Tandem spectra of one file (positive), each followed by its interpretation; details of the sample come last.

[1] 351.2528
79.0549 = 0.16 [C6H7+]
81.0706 = 0.27 [C6H9+]
91.0548 = 0.23 [C7H7+]
93.0705 = 0.26 [C7H9+]
95.0861 = 0.28 [C7H11+]
105.0703 = 0.28 [C8H9+]
107.0859 = 0.22 [C8H11+]
109.1016 = 0.17 [C8H13+]
119.0858 = 0.35 [C9H11+]
121.1015 = 0.29 [C9H13+]
131.0857 = 0.15 [C10H11+]
133.1014 = 0.29 [C10H13+]
135.1169 = 0.20 [C10H15+]
145.1013 = 0.17 [C11H13+]
147.1170 = 0.32 [C11H15+]
149.1326 = 0.18 [C11H17+]
159.1170 = 0.21 [C12H15+]
161.1326 = 0.60 [C12H17+]
171.1168 = 0.21 [C13H15+]
173.1326 = 0.17 [C13H17+]
175.1483 = 0.37 [C13H19+]
185.1327 = 0.16 [C14H17+]
215.1279 = 0.58 [C11H19O4+]
216.1313 = 1.00
241.1952 = 0.46 [C18H25+]
259.2058 = 0.73 [C18H27O+ (C3H8O3 lost)]
260.1574 = 0.40
351.2531 = 0.46 [C21H35O4+ precursor]
What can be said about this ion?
The ion is C21H35O4+. Estimated probability 1.00. RT 9.4 min.

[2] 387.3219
115.0870 = 1.00 [C5H11N2O+]
116.0709 = 0.09 [C5H10NO2+]
175.0157 = 0.13
331.1305 = 0.18
351.3008 = 0.09 [C21H39N2O2+ (2 H2O lost)]
369.3118 = 0.09 [C21H41N2O3+ (H2O lost)]
387.3265 = 0.05 [C21H43N2O4+ precursor]
Best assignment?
Tentatively 3-hydroxyhexadecanoyl ornithine, CCCCCCCCCCCCCC(O)CC(=O)NC(CCCN)C(=O)O or a related isomer (C21H42N2O4, [M+H]+). Class: Carboxylic acids and derivatives. Estimated probability 0.52. RT 9.5 min.
Possible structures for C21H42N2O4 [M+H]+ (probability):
3-hydroxyhexadecanoyl ornithine, CCCCCCCCCCCCCC(O)CC(=O)NC(CCCN)C(=O)O (52%)
something else (48%)

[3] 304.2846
86.0606 = 0.02 [C4H8NO+]
88.0763 = 0.09 [C4H10NO+]
118.0865 = 0.04 [C5H12NO2+]
122.0814 = 0.12 [C4H12NO3+]
256.2635 = 0.40 [C16H34NO+ (CH4O2 lost)]
286.2745 = 0.03 [C17H36NO2+ (H2O lost)]
304.2847 = 1.00 [C17H38NO3+ precursor]
Annotation?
Tentatively N,N-bis(2-hydroxyethyl)tridecan-1-amine oxide, CCCCCCCCCCCCC[N+]([O-])(CCO)CCO or a related isomer (C17H37NO3, [M+H]+). Estimated probability 0.67. RT 9.5 min.
Possible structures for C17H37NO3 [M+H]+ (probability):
N,N-bis(2-hydroxyethyl)tridecan-1-amine oxide, CCCCCCCCCCCCC[N+]([O-])(CCO)CCO (67%)
something else (33%)

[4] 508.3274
104.1074 = 1.00 [C5H14NO+]
132.1021 = 0.20 [C6H14NO2+]
508.3276 = 0.65 [C28H46NO7+ precursor]
Identity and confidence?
Likely CCC=CCC=CCC=CCC=CCC=CCC(=O)OCC(O)COC(OCC[N+](C)(C)C)C(=O)[O-] or a close isomer (C28H45NO7, [M+H]+). Estimated probability 0.71. RT 9.6 min.
Possible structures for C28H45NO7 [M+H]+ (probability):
CCC=CCC=CCC=CCC=CCC=CCC(=O)OCC(O)COC(OCC[N+](C)(C)C)C(=O)[O-] (71%)
something else (29%)

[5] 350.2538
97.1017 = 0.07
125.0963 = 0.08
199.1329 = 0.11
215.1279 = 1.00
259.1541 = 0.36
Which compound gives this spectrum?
The ion is C17H36NO6+. Much of the strong signal is not assigned to this ion. RT 9.5 min.

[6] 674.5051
81.0705 = 0.05 [C6H9+]
87.0446 = 0.04 [C4H7O2+]
89.0603 = 0.07 [C4H9O2+]
97.0654 = 0.06 [C6H9O+]
99.0809 = 0.10 [C6H11O+]
101.0966 = 0.05 [C6H13O+]
110.0969 = 0.05
115.0757 = 0.25 [C6H11O2+]
117.0913 = 1.00 [C6H13O2+]
133.0862 = 0.05 [C6H13O3+]
157.1224 = 0.04 [C9H17O2+]
175.1330 = 0.40 [C9H19O3+]
233.1748 = 0.16 [C12H25O4+]
Which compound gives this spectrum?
Tentatively PPG (11), CC(O)COC(C)COC(C)COC(C)COC(C)COC(C)COC(C)COC(C)COC(C)COC(C)COC(C)CO (C33H68O12, [M+NH4]+). Class: Organooxygen compounds. Estimated probability 0.70. RT 9.6 min.
Possible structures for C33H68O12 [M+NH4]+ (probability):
PPG (11), CC(O)COC(C)COC(C)COC(C)COC(C)COC(C)COC(C)COC(C)COC(C)COC(C)COC(C)CO (70%)
something else (30%)

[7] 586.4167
83.0863 = 0.04 [C6H11+]
87.0447 = 0.16 [C4H7O2+]
89.0603 = 0.06 [C4H9O2+]
97.1019 = 0.06 [C7H13+]
103.0759 = 0.10 [C5H11O2+]
117.0914 = 0.11 [C6H13O2+]
131.0705 = 0.64 [C6H11O3+]
131.1068 = 0.04 [C7H15O2+]
133.0862 = 0.05 [C6H13O3+]
145.0860 = 1.00 [C7H13O3+]
Best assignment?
C28H60NO11+; most likely C28H56O11 as [M+NH4]+. No structure assigned. Estimated probability 0.86. RT 9.6 min.

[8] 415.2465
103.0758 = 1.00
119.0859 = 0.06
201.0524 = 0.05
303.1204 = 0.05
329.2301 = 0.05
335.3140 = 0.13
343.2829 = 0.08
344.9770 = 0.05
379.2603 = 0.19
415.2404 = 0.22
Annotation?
Low-mass fragments fit 119.0859 C9H11+, 103.0758 C5H11O2+. Ranked ion formulas (unconfirmed): C18H40O8P+, score 0.28. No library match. RT 9.6 min.

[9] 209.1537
81.0704 = 0.02 [C6H9+]
83.0498 = 0.01 [C5H7O+]
83.0862 = 0.04 [C6H11+]
84.9603 = 0.01
85.1019 = 0.02 [C6H13+]
93.0704 = 0.03 [C7H9+]
95.0860 = 0.08 [C7H11+]
97.0654 = 0.02 [C6H9O+]
97.1017 = 0.01 [C7H13+]
107.0859 = 0.06 [C8H11+]
109.1016 = 0.05 [C8H13+]
111.0808 = 0.03 [C7H11O+ (C6H10O lost)]
121.1015 = 0.03 [C9H13+ (C4H8O2 lost)]
123.1170 = 0.01 [C9H15+ (C4H6O2 lost)]
125.0963 = 0.10 [C8H13O+ (C5H8O lost)]
135.0806 = 0.02 [C9H11O+ (C4H10O lost)]
135.1170 = 0.08 [C10H15+ (C3H6O2 lost)]
139.1119 = 0.01 [C9H15O+ (C4H6O lost)]
149.0965 = 0.01 [C10H13O+ (C3H8O lost)]
149.1326 = 0.02 [C11H17+ (C2H4O2 lost)]
151.1480 = 0.01 [C11H19+ (C2H2O2 lost)]
153.0911 = 0.10 [C9H13O2+ (C4H8 lost)]
153.1274 = 0.16 [C10H17O+ (C3H4O lost)]
167.1430 = 0.03 [C11H19O+ (C2H2O lost)]
181.1588 = 0.01 [C12H21O+ (CO lost)]
191.1067 = 0.05
191.1792 = 0.02
209.1537 = 1.00 [C13H21O2+ precursor]
Annotation?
The ion is C13H21O2+. A better scan would help confirm this. Estimated probability 0.98. RT 9.5 min.

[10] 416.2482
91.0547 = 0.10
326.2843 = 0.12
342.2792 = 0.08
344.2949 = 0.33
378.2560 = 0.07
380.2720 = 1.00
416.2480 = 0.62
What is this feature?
Losses from the precursor: HCl to 380.2720. Low-mass fragments fit 91.0547 C7H7+. No formula scored well. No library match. RT 9.6 min.

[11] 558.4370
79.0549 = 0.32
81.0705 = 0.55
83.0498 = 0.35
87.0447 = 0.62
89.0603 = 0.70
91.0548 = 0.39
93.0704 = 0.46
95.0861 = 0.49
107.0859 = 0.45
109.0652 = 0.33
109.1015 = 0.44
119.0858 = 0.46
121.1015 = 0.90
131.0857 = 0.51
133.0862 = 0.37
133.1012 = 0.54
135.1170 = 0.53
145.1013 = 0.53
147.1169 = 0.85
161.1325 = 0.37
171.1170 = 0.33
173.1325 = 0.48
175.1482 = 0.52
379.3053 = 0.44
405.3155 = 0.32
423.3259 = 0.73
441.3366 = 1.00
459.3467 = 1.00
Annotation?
Ranked ion formulas (unconfirmed): C31H60NO7+, score 0.85. If C31H60NO7+: assigned ions: 459.3467 C29H47O4+, 441.3366 C29H45O3+, 379.3053 C20H43O6+, 175.1482 C13H19+, 173.1325 C13H17+, 171.1170 C13H15+, 161.1325 C12H17+, 147.1169 C11H15+, 145.1013 C11H13+, 135.1170 C10H15+, 133.1012 C10H13+, 131.0857 C10H11+, 121.1015 C9H13+, 119.0858 C9H11+, 109.1015 C8H13+, 109.0652 C7H9O+, 107.0859 C8H11+, 95.0861 C7H11+, 93.0704 C7H9+, 91.0548 C7H7+, 87.0447 C4H7O2+, 83.0498 C5H7O+, 81.0705 C6H9+, 79.0549 C6H7+. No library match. RT 9.5 min.

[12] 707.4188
563.3771 = 0.55 [C27H56NaO10+]
635.3979 = 0.47 [C30H60NaO12+ (C3H4O2 lost)]
707.4197 = 1.00 [C33H64NaO14+ precursor]
Best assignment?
C33H64NaO14+; most likely C33H64O14 as [M+Na]+. No structure assigned. This ion alone may not settle the call. Estimated probability 0.72. RT 9.5 min.

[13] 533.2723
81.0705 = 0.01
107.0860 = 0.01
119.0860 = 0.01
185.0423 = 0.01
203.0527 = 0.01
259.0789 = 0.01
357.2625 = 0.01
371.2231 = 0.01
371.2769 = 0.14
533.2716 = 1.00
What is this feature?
Tentative composition C27H42NaO9+. RT 9.6 min.

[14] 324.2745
89.0603 = 1.00 [C4H9O2+ from *CCOCCO]
107.0707 = 0.08 [C4H11O3+ from *OCCOCCO]
133.0860 = 0.56 [C6H13O3+ from *CCOCCOCCO]
151.0966 = 0.10 [C6H15O4+ from *OCCOCCOCCO]
177.1122 = 0.11 [C8H17O4+ from *CCOCCOCCOCCO]
195.1228 = 0.93 [C8H19O5+ from *OCCOCCOCCOCCO]
307.2479 = 0.17 [C16H35O5+ (NH3 lost)]
What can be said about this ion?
Likely CCCCCCCCOCCOCCOCCOCCO (C16H34O5, [M+NH4]+). Class: Organooxygen compounds. Estimated probability 0.72. RT 9.4 min.
Possible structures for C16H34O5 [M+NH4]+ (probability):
CCCCCCCCOCCOCCOCCOCCO (72%)
something else (28%)

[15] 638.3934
81.0706 = 0.36 [C6H9+]
83.0498 = 0.21 [C5H7O+]
87.0447 = 0.23 [C4H7O2+]
91.0548 = 0.23 [C7H7+]
93.0705 = 0.24 [C7H9+]
95.0860 = 0.37 [C7H11+]
107.0858 = 0.27 [C8H11+]
109.1017 = 0.28 [C8H13+]
119.0856 = 0.25 [C9H11+]
121.1014 = 0.61 [C9H13+]
131.0858 = 0.28 [C10H11+]
133.1014 = 0.36 [C10H13+]
135.1170 = 0.32 [C10H15+]
145.1014 = 0.30 [C11H13+]
147.1169 = 0.48 [C11H15+]
161.1323 = 0.20 [C12H17+]
171.1168 = 0.20 [C13H15+]
173.1325 = 0.31 [C13H17+]
175.1484 = 0.33 [C13H19+]
185.1327 = 0.21 [C14H17+]
329.2848 = 0.26 [C23H37O+]
405.3129 = 0.23
423.3255 = 0.57 [C29H43O2+]
441.3365 = 0.92 [C29H45O3+]
459.3469 = 1.00 [C29H47O4+]
473.3642 = 0.26 [C30H49O4+]
491.3740 = 0.78 [C30H51O5+]
523.3989 = 0.34
Annotation?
Tentative composition C31H60NO10S+. Estimated probability 0.65. RT 9.6 min.

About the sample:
Source given for the study: environmental samples
Mass spectrometer: Q Exactive
Preparation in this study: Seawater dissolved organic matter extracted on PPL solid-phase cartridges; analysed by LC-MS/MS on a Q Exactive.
Setting: coastal survey (SMART)
Extract: PPL solid phase extraction
Material: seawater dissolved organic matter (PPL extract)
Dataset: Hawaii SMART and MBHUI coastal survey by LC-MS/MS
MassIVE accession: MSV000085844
